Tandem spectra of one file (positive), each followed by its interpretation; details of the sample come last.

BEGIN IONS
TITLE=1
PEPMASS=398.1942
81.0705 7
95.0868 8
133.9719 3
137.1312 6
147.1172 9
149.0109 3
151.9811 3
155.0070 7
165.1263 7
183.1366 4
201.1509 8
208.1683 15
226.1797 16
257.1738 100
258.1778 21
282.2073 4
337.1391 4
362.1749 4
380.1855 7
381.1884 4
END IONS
Losses from the precursor: C2H8NO4P to 257.1738. Tentative composition C16H33NO8P+. Confidence 0.54. RT 3.8 min.

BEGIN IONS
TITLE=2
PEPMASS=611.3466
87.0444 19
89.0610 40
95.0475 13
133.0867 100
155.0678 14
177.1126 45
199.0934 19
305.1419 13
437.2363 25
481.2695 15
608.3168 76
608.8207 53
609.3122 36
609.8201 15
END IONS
Small ions: 133.0867 C6H13O3+, 87.0444 C4H7O2+. Often a marker: 133.0867 (polyethylene glycol unit); isomers are possible. No confident formula. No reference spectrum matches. RT 3.8 min.

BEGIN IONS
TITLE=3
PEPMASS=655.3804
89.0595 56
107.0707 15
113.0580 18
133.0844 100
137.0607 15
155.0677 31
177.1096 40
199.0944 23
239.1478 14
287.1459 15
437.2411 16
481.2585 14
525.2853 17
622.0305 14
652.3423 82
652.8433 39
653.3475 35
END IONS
Small ions: 107.0707 C4H11O3+, 89.0595 C4H9O2+. Often a marker: 89.0595 (polyethylene glycol unit); isomers are possible. No confident formula. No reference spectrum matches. RT 3.9 min.

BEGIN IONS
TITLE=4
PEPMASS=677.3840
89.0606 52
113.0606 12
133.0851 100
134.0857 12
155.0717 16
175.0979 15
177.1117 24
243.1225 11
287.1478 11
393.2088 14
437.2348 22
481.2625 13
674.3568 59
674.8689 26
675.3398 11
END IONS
Small ions: 113.0606 C6H9O2+, 89.0606 C4H9O2+. Often a marker: 89.0606 (polyethylene glycol unit); isomers are possible. No confident formula. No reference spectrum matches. RT 3.9 min.

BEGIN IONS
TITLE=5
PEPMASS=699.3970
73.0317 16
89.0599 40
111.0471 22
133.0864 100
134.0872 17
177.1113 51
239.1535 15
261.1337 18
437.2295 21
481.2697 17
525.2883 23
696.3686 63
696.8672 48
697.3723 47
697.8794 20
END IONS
Small ions: 133.0864 C6H13O3+, 89.0599 C4H9O2+. Often a marker: 133.0864 (polyethylene glycol unit), 89.0599 (polyethylene glycol unit); isomers are possible. No confident formula. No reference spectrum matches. RT 4.0 min.

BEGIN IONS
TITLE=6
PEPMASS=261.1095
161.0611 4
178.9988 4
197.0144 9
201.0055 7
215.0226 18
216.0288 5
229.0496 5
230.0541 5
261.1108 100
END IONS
The ion is C13H18NaO4+. This ion alone may not settle the call. RT 4.6 min.

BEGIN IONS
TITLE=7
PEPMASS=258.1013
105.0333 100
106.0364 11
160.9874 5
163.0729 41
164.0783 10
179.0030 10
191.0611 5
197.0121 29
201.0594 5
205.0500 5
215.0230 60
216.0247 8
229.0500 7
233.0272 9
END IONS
Reads as calcium adduct ion (CaC10H20NO4+). Confidence 0.52. RT 4.6 min.

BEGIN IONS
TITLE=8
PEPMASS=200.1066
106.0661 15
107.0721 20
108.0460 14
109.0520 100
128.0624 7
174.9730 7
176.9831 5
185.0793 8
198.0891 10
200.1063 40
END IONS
Likely formula C13H13NO ([M+H]+, ion C13H14NO+). Likely class: Benzene and substituted derivatives. This scan alone may not settle the call. Confidence 0.91. RT 5.1 min.
Chance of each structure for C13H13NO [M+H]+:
- 0.19 4-(2-methylanilino)phenol, Cc1ccccc1Nc1ccc(O)cc1
- 0.81 not listed

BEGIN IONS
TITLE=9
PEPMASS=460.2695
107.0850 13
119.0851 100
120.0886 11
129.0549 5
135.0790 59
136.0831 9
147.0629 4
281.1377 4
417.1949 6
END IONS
Small ions: 129.0549 C6H9O3+, 119.0851 C9H11+, 107.0850 C8H11+. No confident formula. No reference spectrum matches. RT 5.8 min.

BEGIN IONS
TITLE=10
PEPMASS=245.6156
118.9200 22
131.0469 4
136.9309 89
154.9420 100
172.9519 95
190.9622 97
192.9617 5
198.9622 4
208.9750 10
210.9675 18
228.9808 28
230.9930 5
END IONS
Likely inorganic or metal-containing ion. Confidence 0.80. RT 5.9 min.

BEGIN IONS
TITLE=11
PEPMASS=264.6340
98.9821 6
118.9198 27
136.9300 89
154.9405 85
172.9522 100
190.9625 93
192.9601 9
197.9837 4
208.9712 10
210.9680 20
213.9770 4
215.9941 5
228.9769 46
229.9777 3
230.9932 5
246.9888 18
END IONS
Likely inorganic or metal-containing ion. Confidence 0.80. RT 6.5 min.

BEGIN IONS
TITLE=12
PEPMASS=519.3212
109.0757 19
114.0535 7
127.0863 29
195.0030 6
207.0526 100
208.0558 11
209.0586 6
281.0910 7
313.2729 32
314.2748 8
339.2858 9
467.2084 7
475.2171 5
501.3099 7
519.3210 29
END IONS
Small ions: 109.0757 C6H9N2+. Formula candidates: C24H47N4O6S+, score 0.13. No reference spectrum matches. RT 6.6 min.

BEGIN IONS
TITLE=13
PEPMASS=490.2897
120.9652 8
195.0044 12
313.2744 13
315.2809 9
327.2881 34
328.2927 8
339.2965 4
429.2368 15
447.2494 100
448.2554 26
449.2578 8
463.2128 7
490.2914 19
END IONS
Tentatively the lipid LPE 17:0 (C22H46NO7P, [M+Na]+). Confidence 0.52. RT 6.7 min.

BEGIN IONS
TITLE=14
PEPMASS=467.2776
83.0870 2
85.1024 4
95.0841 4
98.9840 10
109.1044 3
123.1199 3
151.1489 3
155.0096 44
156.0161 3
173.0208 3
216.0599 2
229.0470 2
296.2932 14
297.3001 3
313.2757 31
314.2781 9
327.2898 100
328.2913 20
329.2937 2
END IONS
The ion is C22H44O8P+. Likely class: Glycerophospholipids. This scan alone may not settle the call. Confidence 0.93. RT 6.8 min.

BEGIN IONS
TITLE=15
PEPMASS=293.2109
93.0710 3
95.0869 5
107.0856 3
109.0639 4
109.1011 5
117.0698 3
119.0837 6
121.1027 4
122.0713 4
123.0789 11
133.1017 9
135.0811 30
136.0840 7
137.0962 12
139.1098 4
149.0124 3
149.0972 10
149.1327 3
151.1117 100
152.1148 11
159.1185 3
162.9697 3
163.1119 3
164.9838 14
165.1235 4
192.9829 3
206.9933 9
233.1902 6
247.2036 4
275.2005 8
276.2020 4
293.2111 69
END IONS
Small ions: 137.0962 C9H13O+, 135.0811 C9H11O+, 133.1017 C10H13+. Formula candidates: C18H29O3+, score 0.92. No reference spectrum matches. RT 6.9 min.

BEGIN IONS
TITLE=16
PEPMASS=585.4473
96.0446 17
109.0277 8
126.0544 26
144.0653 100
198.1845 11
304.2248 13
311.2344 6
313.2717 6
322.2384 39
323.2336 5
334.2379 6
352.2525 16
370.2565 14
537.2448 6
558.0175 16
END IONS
Small ions: 144.0653 C6H10NO3+, 96.0446 C5H6NO+. No confident formula. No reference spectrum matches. RT 7.0 min.

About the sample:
Organism or sample type: Leptospira
Instrument: maXis
Study design: Three Leptospira strains were grown in two media, a minimal medium and a medium with vitamin B12, to compare their metabolite profiles. Blanks and standard mixes were run alongside the cultures.
Medium: medium with vitamin B12
Strain: V10
Method: C18 LC-MS/MS positive mode, maXis
Title: Leptospira-media-test
Accession: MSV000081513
